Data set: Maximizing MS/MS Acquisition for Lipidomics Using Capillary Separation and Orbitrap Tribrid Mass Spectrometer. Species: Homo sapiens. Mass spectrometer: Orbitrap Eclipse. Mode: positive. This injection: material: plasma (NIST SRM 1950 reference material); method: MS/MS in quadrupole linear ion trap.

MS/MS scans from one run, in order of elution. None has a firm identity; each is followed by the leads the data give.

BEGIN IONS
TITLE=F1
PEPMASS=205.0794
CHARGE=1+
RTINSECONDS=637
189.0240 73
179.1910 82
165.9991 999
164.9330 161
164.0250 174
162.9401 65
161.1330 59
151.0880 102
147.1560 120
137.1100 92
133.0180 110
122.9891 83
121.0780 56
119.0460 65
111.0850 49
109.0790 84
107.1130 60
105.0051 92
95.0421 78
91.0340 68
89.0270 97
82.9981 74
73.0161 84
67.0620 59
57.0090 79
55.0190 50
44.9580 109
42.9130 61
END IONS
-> Ion formula probably C11H13N2S+. This scan alone may not settle the call. Some main peaks are unassigned, so the spectrum may be mixed.

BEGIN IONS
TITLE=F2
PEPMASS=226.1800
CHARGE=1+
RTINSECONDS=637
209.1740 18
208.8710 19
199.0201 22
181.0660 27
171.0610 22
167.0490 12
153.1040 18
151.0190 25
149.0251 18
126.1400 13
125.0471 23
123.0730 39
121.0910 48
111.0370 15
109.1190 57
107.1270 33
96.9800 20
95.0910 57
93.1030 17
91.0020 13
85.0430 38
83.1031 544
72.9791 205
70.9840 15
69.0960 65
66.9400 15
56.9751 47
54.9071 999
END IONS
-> Ion formula C13H24NO2+; adduct and structure open. This scan alone may not settle the call. Some main peaks are unassigned, so the spectrum may be mixed.

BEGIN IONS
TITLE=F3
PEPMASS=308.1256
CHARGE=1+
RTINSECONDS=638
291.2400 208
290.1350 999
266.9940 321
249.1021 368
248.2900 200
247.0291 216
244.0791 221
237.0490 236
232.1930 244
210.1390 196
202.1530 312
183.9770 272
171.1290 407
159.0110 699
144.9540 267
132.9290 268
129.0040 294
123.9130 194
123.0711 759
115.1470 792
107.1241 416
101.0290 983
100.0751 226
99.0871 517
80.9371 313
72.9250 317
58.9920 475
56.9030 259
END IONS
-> Ion formula C17H19NNaO3+; adduct and structure open. Another ion of the same compound would help confirm this.

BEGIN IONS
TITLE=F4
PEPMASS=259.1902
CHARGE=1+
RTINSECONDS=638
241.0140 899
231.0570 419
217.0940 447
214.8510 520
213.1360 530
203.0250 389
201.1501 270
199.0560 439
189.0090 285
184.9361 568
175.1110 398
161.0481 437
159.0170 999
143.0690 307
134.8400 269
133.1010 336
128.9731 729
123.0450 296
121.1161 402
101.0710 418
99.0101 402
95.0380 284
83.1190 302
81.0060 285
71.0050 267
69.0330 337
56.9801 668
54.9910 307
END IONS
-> Ion formula probably C14H27O4+. Some main peaks are unassigned, so the spectrum may be mixed.

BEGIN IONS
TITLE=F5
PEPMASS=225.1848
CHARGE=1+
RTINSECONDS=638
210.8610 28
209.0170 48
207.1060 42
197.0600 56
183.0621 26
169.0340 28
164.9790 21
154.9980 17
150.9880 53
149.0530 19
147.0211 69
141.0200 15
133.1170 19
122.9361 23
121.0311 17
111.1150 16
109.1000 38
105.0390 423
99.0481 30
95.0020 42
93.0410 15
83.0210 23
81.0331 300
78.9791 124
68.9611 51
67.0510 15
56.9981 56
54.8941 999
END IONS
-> Ion formula probably C14H25O2+.

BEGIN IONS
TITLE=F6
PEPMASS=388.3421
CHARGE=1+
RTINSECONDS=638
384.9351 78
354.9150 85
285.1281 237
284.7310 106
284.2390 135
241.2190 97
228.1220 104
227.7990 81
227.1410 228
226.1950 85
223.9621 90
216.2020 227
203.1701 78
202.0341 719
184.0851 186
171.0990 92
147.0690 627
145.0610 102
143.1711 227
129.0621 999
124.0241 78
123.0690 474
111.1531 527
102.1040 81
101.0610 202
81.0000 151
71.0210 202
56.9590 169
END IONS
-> Ion formula probably C22H46NO4+. Some main peaks are unassigned, so the spectrum may be mixed.

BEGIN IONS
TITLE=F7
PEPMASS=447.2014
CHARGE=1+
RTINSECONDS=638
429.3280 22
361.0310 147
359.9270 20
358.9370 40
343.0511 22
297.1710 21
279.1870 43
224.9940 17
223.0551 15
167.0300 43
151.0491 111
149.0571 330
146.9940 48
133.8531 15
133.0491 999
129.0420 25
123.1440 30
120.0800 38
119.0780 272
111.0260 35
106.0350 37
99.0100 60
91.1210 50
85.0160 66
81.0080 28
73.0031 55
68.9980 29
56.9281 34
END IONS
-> Ion C24H31O8+, likely [M+H]+ of C24H30O8; structure open. This scan alone may not settle the call.

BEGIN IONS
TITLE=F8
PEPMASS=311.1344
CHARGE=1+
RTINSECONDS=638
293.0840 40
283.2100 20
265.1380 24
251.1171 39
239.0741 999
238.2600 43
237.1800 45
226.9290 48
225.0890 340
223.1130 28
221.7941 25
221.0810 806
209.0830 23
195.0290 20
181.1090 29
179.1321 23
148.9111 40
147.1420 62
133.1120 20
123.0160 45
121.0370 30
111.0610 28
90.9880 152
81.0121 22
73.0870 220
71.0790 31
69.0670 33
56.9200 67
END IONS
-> Reads as siloxane background ion. This scan alone may not settle the call.
